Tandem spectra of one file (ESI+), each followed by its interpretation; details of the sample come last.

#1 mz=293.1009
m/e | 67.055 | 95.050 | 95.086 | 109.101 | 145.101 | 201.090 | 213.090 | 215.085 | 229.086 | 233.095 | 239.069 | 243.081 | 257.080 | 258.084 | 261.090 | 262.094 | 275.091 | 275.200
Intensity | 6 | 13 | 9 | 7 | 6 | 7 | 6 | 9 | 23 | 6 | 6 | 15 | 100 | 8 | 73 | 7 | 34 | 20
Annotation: Tentatively Altenuene, COc1cc(O)c2c(c1)C1=CC(O)C(O)CC1(C)OC2=O or a related isomer (C15H16O6, [M+H]+). (p = 0.67). Observed at 249 s.
Peak formulas, by exact mass: 275.091: C15H15O5+ loss of H2O; 257.080: C15H13O4+ loss of 2 H2O; 239.069: C15H11O3+ loss of 3 H2O; 229.086: C14H13O3+ loss of CH2O2 + H2O; 213.090: C14H13O2+ loss of CH4O4; 201.090: C13H13O2+ loss of C2H4O4; 145.101: C11H13+; 109.101: C8H13+
Chance of each structure for C15H16O6 [M+H]+: 0.46 Altenuene, COc1cc(O)c2c(c1)C1=CC(O)C(O)CC1(C)OC2=O; 0.54 none of these

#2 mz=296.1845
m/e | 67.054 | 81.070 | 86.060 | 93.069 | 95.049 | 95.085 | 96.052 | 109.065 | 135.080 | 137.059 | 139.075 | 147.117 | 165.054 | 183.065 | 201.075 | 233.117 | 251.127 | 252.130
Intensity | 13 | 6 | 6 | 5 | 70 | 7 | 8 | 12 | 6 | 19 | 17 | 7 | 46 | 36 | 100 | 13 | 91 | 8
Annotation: Likely formula C16H22O4 ([M+NH4]+, ion C16H26NO4+). (p = 0.84). Observed at 250 s.
Peak formulas, by exact mass: 251.127: C14H19O4+ loss of C2H7N; 233.117: C14H17O3+ loss of C2H9NO; 183.065: C9H11O4+; 165.054: C9H9O3+; 147.117: C11H15+; 139.075: C8H11O2+; 137.059: C8H9O2+; 135.080: C9H11O+; 109.065: C7H9O+; 95.085: C7H11+; 95.049: C6H7O+; 93.069: C7H9+; 81.070: C6H9+; 67.054: C5H7+

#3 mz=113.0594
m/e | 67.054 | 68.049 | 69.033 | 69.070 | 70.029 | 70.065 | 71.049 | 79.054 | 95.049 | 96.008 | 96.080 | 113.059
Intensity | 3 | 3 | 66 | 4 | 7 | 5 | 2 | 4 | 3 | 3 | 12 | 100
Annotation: [M+H-H2O]+ of C6H10O3; best candidate, uncertain: (Hydroxyethyl)methacrylate, C=C(C)C(=O)OCCO. (p = 0.67). Observed at 251 s.
Peak formulas, by exact mass: 113.059: C6H9O2+ precursor; 95.049: C6H7O+ loss of H2O; 69.070: C5H9+ loss of CO2; 69.033: C4H5O+ loss of C2H4O; 67.054: C5H7+ loss of CH2O2
Chance of each structure for C6H10O3 [M+H-H2O]+: 0.67 (Hydroxyethyl)methacrylate, C=C(C)C(=O)OCCO; 0.33 none of these

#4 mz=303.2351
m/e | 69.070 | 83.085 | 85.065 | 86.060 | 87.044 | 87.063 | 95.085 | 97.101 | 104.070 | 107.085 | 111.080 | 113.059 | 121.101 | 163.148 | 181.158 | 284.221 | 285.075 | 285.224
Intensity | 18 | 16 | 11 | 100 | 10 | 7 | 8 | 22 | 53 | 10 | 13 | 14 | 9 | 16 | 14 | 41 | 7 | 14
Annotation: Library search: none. No formula scored well. Fragments with one fitting formula: 97.101 C7H13+, 95.085 C7H11+, 87.044 C4H7O2+, 86.060 C4H8NO+, 85.065 C5H9O+, 83.085 C6H11+, 69.070 C5H9+. Observed at 252 s.

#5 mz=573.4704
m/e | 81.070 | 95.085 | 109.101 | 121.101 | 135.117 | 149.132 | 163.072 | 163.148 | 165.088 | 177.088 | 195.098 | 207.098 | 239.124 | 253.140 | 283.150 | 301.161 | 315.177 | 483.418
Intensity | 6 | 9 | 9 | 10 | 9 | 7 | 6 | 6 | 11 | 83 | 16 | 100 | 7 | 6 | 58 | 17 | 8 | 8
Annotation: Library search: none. No formula scored well. Fragments with one fitting formula: 163.148 C12H19+, 149.132 C11H17+, 135.117 C10H15+, 109.101 C8H13+, 95.085 C7H11+, 81.070 C6H9+. Observed at 252 s.

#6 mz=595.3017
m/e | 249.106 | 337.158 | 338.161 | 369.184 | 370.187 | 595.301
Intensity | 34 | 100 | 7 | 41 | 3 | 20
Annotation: Best ion formula, uncertain: C36H44NaO6+. This ion alone may not settle the call. (p = 0.51). Observed at 253 s.
Peak formulas, by exact mass: 595.301: C36H44NaO6+ precursor; 369.184: C26H25O2+; 337.158: C25H21O+

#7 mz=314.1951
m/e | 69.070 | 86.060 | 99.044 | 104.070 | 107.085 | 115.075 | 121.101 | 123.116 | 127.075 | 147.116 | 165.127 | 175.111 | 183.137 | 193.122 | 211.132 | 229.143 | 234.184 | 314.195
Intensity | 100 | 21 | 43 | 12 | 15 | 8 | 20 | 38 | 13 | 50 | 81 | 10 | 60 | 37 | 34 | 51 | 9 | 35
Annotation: Best ion formula, uncertain: C16H28NO5+. A better scan would help confirm this. (p = 0.79). Observed at 253 s.
Peak formulas, by exact mass: 314.195: C16H28NO5+ precursor; 234.184: C15H24NO+ loss of CH4O4; 229.143: C12H21O4+ loss of C4H7NO; 211.132: C12H19O3+; 193.122: C12H17O2+; 183.137: C11H19O2+; 165.127: C11H17O+; 147.116: C11H15+; 127.075: C7H11O2+; 123.116: C9H15+; 115.075: C6H11O2+; 107.085: C8H11+; 104.070: C4H10NO2+; 99.044: C5H7O2+; 86.060: C4H8NO+; 69.070: C5H9+

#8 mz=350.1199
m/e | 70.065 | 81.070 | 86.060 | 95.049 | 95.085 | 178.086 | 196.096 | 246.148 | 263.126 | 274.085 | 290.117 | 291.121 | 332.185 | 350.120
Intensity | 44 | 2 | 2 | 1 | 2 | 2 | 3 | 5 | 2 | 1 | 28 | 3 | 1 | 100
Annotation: Best ion formula, uncertain: C15H21NNaO7+. This ion alone may not settle the call. (p = 0.72). Observed at 253 s.
Peak formulas, by exact mass: 350.120: C15H21NNaO7+ precursor; 196.096: C10H14NO3+; 178.086: C10H12NO2+; 95.085: C7H11+; 86.060: C4H8NO+; 81.070: C6H9+; 70.065: C4H8N+

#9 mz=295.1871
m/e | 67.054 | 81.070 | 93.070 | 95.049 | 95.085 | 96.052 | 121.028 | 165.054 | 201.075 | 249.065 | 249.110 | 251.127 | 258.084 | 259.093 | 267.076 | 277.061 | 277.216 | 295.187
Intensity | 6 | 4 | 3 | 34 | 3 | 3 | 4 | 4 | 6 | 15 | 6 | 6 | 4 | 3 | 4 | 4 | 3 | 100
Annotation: Composition C15H28NaO4+; not identified further. This ion alone may not settle the call. Observed at 253 s.

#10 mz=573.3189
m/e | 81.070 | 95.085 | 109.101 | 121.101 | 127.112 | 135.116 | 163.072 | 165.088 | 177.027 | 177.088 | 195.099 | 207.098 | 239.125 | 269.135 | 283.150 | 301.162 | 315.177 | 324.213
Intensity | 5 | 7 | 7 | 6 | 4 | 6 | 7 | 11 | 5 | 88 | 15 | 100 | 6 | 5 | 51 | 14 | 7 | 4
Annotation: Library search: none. No formula scored well. Fragments with one fitting formula: 135.116 C10H15+, 109.101 C8H13+, 95.085 C7H11+, 81.070 C6H9+. Observed at 254 s.

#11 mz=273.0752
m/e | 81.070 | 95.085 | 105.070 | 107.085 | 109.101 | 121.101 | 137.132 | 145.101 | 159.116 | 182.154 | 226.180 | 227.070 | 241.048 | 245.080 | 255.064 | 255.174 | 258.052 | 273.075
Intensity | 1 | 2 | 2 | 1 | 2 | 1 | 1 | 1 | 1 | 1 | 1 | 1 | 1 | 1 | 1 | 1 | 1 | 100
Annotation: Likely formula C15H12O5 ([M+H]+, ion C15H13O5+). Observed at 254 s.

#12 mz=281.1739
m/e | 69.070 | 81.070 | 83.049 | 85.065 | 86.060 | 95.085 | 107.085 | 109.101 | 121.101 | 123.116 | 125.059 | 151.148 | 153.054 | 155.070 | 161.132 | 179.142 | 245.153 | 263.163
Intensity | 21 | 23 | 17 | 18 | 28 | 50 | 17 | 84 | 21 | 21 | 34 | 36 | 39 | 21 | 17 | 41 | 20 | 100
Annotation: Likely formula C16H24O4 ([M+H]+, ion C16H25O4+). (p = 0.84). Observed at 255 s.
Peak formulas, by exact mass: 263.163: C16H23O3+ loss of H2O; 245.153: C16H21O2+ loss of 2 H2O; 179.142: C12H19O+; 161.132: C12H17+; 155.070: C8H11O3+; 153.054: C8H9O3+; 151.148: C11H19+; 125.059: C7H9O2+; 123.116: C9H15+; 109.101: C8H13+; 107.085: C8H11+; 95.085: C7H11+; 85.065: C5H9O+; 83.049: C5H7O+; 81.070: C6H9+; 69.070: C5H9+
Chance of each structure for C16H24O4 [M+H]+: 0.06 CC1C(=O)OC2(C)C1(O)C(=O)CC1CCCC(C)C12C; 0.06 CCC1=C(C=O)C(=O)C(C)(C=C(C)C(O)C(C)CC)O1; 0.88 none of these

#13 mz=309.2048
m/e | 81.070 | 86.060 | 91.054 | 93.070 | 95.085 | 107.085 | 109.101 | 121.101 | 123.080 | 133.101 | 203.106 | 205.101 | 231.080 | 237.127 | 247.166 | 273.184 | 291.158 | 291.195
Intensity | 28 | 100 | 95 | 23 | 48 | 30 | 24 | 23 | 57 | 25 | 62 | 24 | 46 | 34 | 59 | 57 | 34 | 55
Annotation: Best ion formula, uncertain: C18H29O4+. (p = 0.84). Observed at 256 s.
Peak formulas, by exact mass: 291.195: C18H27O3+ loss of H2O; 273.184: C18H25O2+ loss of 2 H2O; 133.101: C10H13+; 123.080: C8H11O+; 109.101: C8H13+; 107.085: C8H11+; 95.085: C7H11+; 93.070: C7H9+; 91.054: C7H7+; 81.070: C6H9+
Chance of each structure for C18H28O4 [M+H]+: 0.06 9-L1-PhytoP (LMFA02030005), CCC1=C(C=CC(O)CCCCCCCC(=O)O)CCC1=O; 0.05 9-B1-PhytoP, CCC1=C(C=CC(O)CCCCCCCC(=O)O)C(=O)CC1; 0.89 none of these

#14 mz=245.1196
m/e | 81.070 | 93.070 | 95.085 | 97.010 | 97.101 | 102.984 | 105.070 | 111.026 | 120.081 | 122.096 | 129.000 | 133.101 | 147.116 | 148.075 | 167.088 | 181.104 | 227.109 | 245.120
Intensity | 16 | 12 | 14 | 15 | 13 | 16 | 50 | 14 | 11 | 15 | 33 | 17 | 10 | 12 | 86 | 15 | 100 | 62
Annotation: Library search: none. Ranked ion formulas (unconfirmed): C12H21O3S+ 0.85. If C12H21O3S+: assigned ions: 227.109 C12H19O2S+, 181.104 C11H17S+, 167.088 C10H15S+, 147.116 C11H15+, 133.101 C10H13+, 129.000 C5H5O2S+, 111.026 C6H7S+, 105.070 C8H9+, 102.984 C3H3O2S+, 97.101 C7H13+, 97.010 C5H5S+, 95.085 C7H11+, 93.070 C7H9+, 81.070 C6H9+. Losses from the precursor: H2O to 227.109, CH2O2 + H2O to 181.104. Observed at 257 s.

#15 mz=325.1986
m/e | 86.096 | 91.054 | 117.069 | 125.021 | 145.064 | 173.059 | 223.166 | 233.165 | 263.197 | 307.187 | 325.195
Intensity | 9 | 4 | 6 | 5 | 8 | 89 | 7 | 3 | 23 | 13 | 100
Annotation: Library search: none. No formula scored well. Fragments with one fitting formula: 117.069 C9H9+, 86.096 C5H12N+. Observed at 258 s.

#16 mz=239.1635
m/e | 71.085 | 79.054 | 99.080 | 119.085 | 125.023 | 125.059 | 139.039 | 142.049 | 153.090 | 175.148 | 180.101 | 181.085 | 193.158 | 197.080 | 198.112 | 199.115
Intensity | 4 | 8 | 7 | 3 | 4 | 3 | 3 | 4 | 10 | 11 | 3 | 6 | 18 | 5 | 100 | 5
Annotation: Best ion formula, uncertain: C14H23O3+. Much of the strong signal is not assigned to this ion. Observed at 259 s.

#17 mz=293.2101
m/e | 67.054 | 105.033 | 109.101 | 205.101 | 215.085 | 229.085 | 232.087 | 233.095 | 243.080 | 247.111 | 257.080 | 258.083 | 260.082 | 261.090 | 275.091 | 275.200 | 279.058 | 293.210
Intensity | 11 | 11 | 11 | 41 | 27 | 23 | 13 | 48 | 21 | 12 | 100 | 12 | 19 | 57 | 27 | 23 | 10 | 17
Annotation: Best ion formula, uncertain: C18H29O3+. Much of the strong signal is not assigned to this ion. Observed at 260 s.

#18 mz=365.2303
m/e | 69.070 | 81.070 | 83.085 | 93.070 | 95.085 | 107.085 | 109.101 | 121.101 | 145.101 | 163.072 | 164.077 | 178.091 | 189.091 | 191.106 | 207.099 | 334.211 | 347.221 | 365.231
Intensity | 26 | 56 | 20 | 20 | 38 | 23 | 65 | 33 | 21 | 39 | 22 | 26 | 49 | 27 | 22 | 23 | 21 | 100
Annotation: Likely formula C21H32O5 ([M+H]+, ion C21H33O5+). (p = 0.78). Observed at 260 s.
Peak formulas, by exact mass: 365.231: C21H33O5+ precursor; 347.221: C21H31O4+ loss of H2O; 191.106: C12H15O2+; 189.091: C12H13O2+; 145.101: C11H13+; 109.101: C8H13+; 107.085: C8H11+; 95.085: C7H11+; 93.070: C7H9+; 83.085: C6H11+; 81.070: C6H9+; 69.070: C5H9+

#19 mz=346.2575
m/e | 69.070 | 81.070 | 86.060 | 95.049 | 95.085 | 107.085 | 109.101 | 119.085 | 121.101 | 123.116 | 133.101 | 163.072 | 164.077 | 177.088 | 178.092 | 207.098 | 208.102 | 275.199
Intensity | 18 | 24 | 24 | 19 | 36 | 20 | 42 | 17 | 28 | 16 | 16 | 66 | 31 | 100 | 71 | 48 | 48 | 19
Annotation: Composition C18H36NO5+; not identified further. A better scan would help confirm this. (p = 0.96). Observed at 261 s.
Peak formulas, by exact mass: 275.199: C18H27O2+ loss of H9NO3; 133.101: C10H13+; 123.116: C9H15+; 119.085: C9H11+; 109.101: C8H13+; 107.085: C8H11+; 95.085: C7H11+; 95.049: C6H7O+; 81.070: C6H9+; 69.070: C5H9+

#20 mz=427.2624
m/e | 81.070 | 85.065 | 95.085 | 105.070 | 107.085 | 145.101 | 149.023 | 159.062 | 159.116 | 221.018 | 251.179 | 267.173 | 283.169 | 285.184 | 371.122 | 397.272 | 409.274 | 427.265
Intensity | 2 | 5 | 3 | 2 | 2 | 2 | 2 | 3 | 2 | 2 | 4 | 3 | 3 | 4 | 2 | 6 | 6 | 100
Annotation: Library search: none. No formula scored well. Fragments with one fitting formula: 159.116 C12H15+, 145.101 C11H13+, 107.085 C8H11+, 105.070 C8H9+, 95.085 C7H11+, 85.065 C5H9O+, 81.070 C6H9+. Observed at 263 s.

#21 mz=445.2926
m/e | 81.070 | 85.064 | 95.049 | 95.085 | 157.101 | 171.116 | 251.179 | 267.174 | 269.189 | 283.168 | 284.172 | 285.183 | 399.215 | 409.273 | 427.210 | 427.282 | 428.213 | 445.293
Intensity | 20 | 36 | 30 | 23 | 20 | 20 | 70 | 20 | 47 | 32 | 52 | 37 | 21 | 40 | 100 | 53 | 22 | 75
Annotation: Likely formula C27H40O5 ([M+H]+, ion C27H41O5+). Likely class: Steroids and steroid derivatives. A better scan would help confirm this. (p = 0.81). Observed at 263 s.
Peak formulas, by exact mass: 445.293: C27H41O5+ precursor; 427.282: C27H39O4+ loss of H2O; 409.273: C27H37O3+ loss of 2 H2O; 285.183: C19H25O2+; 283.168: C19H23O2+; 269.189: C19H25O+; 267.174: C19H23O+; 251.179: C19H23+; 171.116: C13H15+; 157.101: C12H13+; 95.085: C7H11+; 95.049: C6H7O+; 85.064: C5H9O+; 81.070: C6H9+

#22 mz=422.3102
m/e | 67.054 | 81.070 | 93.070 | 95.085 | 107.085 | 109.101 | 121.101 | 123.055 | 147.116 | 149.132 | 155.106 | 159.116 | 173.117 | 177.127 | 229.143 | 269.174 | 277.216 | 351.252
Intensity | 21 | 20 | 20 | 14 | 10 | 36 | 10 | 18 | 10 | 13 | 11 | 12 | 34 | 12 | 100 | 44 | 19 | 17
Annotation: Probably MG 18:1;O3, C21H40O7, as [M+NH4]+. (p = 0.72). Observed at 267 s.
Peak formulas, by exact mass: 351.252: C21H35O4+ loss of H9NO3; 277.216: C18H29O2+; 229.143: C12H21O4+; 177.127: C12H17O+; 173.117: C9H17O3+; 159.116: C12H15+; 155.106: C9H15O2+; 149.132: C11H17+; 147.116: C11H15+; 109.101: C8H13+; 107.085: C8H11+; 95.085: C7H11+; 93.070: C7H9+; 81.070: C6H9+; 67.054: C5H7+

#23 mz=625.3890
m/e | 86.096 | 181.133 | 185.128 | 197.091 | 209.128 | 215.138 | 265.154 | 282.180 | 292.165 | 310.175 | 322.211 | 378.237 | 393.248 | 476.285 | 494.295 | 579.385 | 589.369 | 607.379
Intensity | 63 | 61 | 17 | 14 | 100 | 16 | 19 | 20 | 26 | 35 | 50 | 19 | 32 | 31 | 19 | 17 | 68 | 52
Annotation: Likely formula C30H52N6O8 ([M+H]+, ion C30H53N6O8+). (p = 0.75). Observed at 267 s.
Peak formulas, by exact mass: 607.379: C30H51N6O7+ loss of H2O; 589.369: C30H49N6O6+ loss of 2 H2O; 579.385: C29H51N6O6+ loss of CH2O2; 494.295: C24H40N5O6+; 476.285: C24H38N5O5+; 378.237: C20H32N3O4+; 322.211: C17H28N3O3+; 310.175: C15H24N3O4+; 292.165: C15H22N3O3+; 282.180: C14H24N3O3+; 265.154: C14H21N2O3+; 215.138: C10H19N2O3+; 209.128: C11H17N2O2+; 197.091: C9H13N2O3+; 185.128: C9H17N2O2+; 181.133: C10H17N2O+; 86.096: C5H12N+

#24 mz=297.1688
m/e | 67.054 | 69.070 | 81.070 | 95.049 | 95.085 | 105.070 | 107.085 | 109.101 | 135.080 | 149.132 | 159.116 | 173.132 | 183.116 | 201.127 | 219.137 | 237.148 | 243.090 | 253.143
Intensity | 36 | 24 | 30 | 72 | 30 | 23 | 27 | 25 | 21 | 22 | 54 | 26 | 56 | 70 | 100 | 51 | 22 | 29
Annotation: Likely formula C16H24O5 ([M+H]+, ion C16H25O5+). (p = 0.72). Observed at 268 s.
Peak formulas, by exact mass: 253.143: C14H21O4+ loss of C2H4O; 237.148: C14H21O3+ loss of C2H4O2; 219.137: C14H19O2+ loss of C2H6O3; 201.127: C14H17O+ loss of C2H8O4; 183.116: C14H15+; 173.132: C13H17+; 159.116: C12H15+; 149.132: C11H17+; 135.080: C9H11O+; 109.101: C8H13+; 107.085: C8H11+; 105.070: C8H9+; 95.085: C7H11+; 95.049: C6H7O+; 81.070: C6H9+; 69.070: C5H9+; 67.054: C5H7+

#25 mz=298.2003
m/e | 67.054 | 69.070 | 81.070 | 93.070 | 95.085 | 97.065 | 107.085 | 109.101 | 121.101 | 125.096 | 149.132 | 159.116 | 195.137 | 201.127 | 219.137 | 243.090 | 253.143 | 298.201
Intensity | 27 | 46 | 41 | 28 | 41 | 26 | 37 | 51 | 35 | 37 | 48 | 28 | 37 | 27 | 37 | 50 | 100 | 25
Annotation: Best ion formula, uncertain: C16H28NO4+. (p = 0.85). Observed at 269 s.
Peak formulas, by exact mass: 298.201: C16H28NO4+ precursor; 253.143: C14H21O4+ loss of C2H7N; 219.137: C14H19O2+ loss of C2H9NO2; 201.127: C14H17O+ loss of C2H11NO3; 195.137: C12H19O2+; 159.116: C12H15+; 149.132: C11H17+; 125.096: C8H13O+; 109.101: C8H13+; 107.085: C8H11+; 97.065: C6H9O+; 95.085: C7H11+; 93.070: C7H9+; 81.070: C6H9+; 69.070: C5H9+; 67.054: C5H7+

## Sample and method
Source: Alternaria
Acquired on: Q Exactive
Study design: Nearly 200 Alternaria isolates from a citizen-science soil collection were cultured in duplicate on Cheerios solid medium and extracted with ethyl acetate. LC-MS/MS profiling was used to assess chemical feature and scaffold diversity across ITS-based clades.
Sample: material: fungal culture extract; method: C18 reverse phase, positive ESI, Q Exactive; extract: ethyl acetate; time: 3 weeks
Title: Chemical and Genetic Fungal Diversity
Keywords: LCMS, ALTERNARIA
MassIVE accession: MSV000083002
